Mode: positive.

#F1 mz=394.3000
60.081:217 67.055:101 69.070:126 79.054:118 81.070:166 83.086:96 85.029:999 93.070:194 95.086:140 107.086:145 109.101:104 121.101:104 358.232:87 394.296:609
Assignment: By mass alone: 121.101 C9H13+, 109.101 C8H13+, 107.086 C8H11+, 95.086 C7H11+, 93.070 C7H9+, 85.029 C4H5O2+, 83.086 C6H11+, 81.070 C6H9+, 79.054 C6H7+, 69.070 C5H9+, 67.055 C5H7+, 60.081 C3H10N+. RT = 3.7 min

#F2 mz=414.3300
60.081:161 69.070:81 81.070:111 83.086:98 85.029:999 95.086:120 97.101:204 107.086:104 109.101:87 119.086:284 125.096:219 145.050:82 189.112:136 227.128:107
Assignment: By mass alone: 119.086 C9H11+, 109.101 C8H13+, 107.086 C8H11+, 97.101 C7H13+, 95.086 C7H11+, 85.029 C4H5O2+, 83.086 C6H11+, 81.070 C6H9+, 69.070 C5H9+, 60.081 C3H10N+. RT = 3.6 min

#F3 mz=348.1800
57.034:167[C3H5O+] 67.055:179[C5H7+] 81.070:206[C6H9+] 93.070:131[C7H9+] 95.086:165[C7H11+] 109.101:316[C8H13+] 138.053:999 149.060:397[C9H9O2+] 155.107:320[C9H15O2+] 165.055:529[C9H9O3+] 173.117:638[C9H17O3+] 285.100:162 303.111:147 348.180:679[precursor]
Assignment: Tentative composition C19H26NO5+. (p = 0.61). RT = 3.3 min

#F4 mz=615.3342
59.050:157[C3H7O+] 89.060:266 93.070:140[C7H9+] 99.044:191[C5H7O2+] 107.086:185[C8H11+] 109.065:143[C7H9O+] 109.101:136[C8H13+] 125.096:250[C8H13O+] 195.074:229[C7H12N2NaO3+] 262.153:347[C12H21N3NaO2+] 308.158:530[C13H23N3NaO4+] 405.211:999 406.212:165 615.336:569[precursor]
Assignment: Likely formula C30H48N4O8 ([M+Na]+, ion C30H48N4NaO8+). This ion alone may not settle the call. (p = 0.76). RT = 3.3 min

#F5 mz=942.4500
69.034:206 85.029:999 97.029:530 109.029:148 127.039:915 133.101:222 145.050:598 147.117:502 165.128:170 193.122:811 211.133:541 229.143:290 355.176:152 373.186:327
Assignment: By mass alone: 165.128 C11H17O+, 147.117 C11H15+, 133.101 C10H13+, 85.029 C4H5O2+, 69.034 C4H5O+. RT = 3.5 min

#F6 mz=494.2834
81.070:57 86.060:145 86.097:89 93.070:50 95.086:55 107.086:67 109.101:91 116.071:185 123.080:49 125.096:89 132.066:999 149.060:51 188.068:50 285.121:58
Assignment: By mass alone: 132.066 C5H10NO3+, 116.071 C5H10NO2+, 109.101 C8H13+, 107.086 C8H11+, 95.086 C7H11+, 86.097 C5H12N+, 86.060 C4H8NO+, 81.070 C6H9+. RT = 3.5 min

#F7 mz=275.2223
57.070:766[C4H9+] 67.055:178[C5H7+] 71.086:517[C5H11+] 81.070:288[C6H9+] 83.086:260[C6H11+] 85.101:397[C6H13+] 95.086:746[C7H11+] 109.101:560[C8H13+] 119.086:155[C9H11+] 183.174:602[C12H23O+] 219.175:999 220.178:185 257.211:940[C15H29O3+] 258.215:179
Assignment: The ion is C15H31O4+. (p = 1.00). RT = 4.1 min

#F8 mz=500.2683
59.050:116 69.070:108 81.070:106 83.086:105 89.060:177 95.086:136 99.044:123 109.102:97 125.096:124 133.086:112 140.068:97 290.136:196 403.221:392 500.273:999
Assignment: By mass alone: 133.086 C6H13O3+, 109.102 C8H13+, 99.044 C5H7O2+, 95.086 C7H11+, 89.060 C4H9O2+, 83.086 C6H11+, 81.070 C6H9+, 69.070 C5H9+, 59.050 C3H7O+. RT = 3.8 min

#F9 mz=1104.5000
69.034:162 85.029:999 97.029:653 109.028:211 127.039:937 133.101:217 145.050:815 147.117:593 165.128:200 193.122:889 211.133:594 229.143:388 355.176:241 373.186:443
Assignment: By mass alone: 147.117 C11H15+, 133.101 C10H13+, 85.029 C4H5O2+, 69.034 C4H5O+. RT = 3.4 min

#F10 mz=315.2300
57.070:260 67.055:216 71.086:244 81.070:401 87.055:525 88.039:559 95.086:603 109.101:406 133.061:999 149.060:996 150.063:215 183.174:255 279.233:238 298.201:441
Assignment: By mass alone: 109.101 C8H13+, 95.086 C7H11+, 88.039 C3H6NO2+, 87.055 C3H7N2O+, 81.070 C6H9+, 71.086 C5H11+, 67.055 C5H7+, 57.070 C4H9+. RT = 3.5 min

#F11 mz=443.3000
55.055:313[C4H7+] 67.055:282[C5H7+] 69.070:274[C5H9+] 81.070:468[C6H9+] 83.086:469[C6H11+] 95.086:425[C7H11+] 97.101:999[C7H13+] 107.086:430[C8H11+] 109.101:326[C8H13+] 125.096:910[C8H13O+] 135.081:281[C9H11O+] 165.091:357[C10H13O2+] 189.112:341[C9H17O4+] 227.127:312[C12H19O4+]
Assignment: Tentative composition C24H43O7+. (p = 0.68). RT = 3.7 min

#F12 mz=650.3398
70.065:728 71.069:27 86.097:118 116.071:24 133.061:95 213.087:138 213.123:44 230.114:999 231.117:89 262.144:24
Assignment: By mass alone: 86.097 C5H12N+, 70.065 C4H8N+. RT = 3.3 min

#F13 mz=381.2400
69.070:97[C5H9+] 81.070:89[C6H9+] 86.097:999[C5H12N+] 95.086:80[C7H11+] 109.101:545[C8H13+] 114.055:128[C5H8NO2+] 166.086:75[C9H12NO2+] 180.102:126[C10H14NO2+] 191.107:87[C12H15O2+] 222.149:597[C13H20NO2+] 223.152:81 250.144:403[C14H20NO3+] 335.233:404[C19H31N2O3+] 336.236:107
Assignment: Likely formula C20H32N2O5 ([M+H]+, ion C20H33N2O5+). (p = 0.85). RT = 3.8 min

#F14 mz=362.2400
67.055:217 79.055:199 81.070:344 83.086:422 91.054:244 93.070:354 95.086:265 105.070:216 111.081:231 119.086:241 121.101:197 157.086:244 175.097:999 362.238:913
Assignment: By mass alone: 157.086 C8H13O3+, 121.101 C9H13+, 119.086 C9H11+, 105.070 C8H9+, 95.086 C7H11+, 93.070 C7H9+, 91.054 C7H7+, 83.086 C6H11+, 81.070 C6H9+, 79.055 C6H7+, 67.055 C5H7+. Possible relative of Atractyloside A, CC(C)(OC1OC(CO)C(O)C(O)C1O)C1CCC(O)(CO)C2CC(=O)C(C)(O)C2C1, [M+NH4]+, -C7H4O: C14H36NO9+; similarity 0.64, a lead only. RT = 4.0 min

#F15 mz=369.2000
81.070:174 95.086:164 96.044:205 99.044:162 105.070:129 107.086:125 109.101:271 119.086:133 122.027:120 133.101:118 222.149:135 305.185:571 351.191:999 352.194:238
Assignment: Neutral losses: H2O to 351.191, CH2O2 + H2O to 305.185. Formula candidates: C18H29N2O6+ 0.61; C16H30N2NaO6+ 0.12. The first would be C18H28N2O6 as [M+H]+. If C18H29N2O6+: fragments: 351.191 C18H27N2O5+, 305.185 C17H25N2O3+, 222.149 C13H20NO2+, 133.101 C10H13+, 119.086 C9H11+, 109.101 C8H13+, 107.086 C8H11+, 105.070 C8H9+, 99.044 C5H7O2+, 96.044 C5H6NO+, 95.086 C7H11+, 81.070 C6H9+. RT = 3.3 min

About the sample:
Organism or sample type: Homo sapiens
Mass spectrometer: Q Exactive
Sample metadata: method: C18 reverse phase, positive ESI, Q Exactive; extract: ethanol-water (9:1); material: feces; time: day 14
Accession: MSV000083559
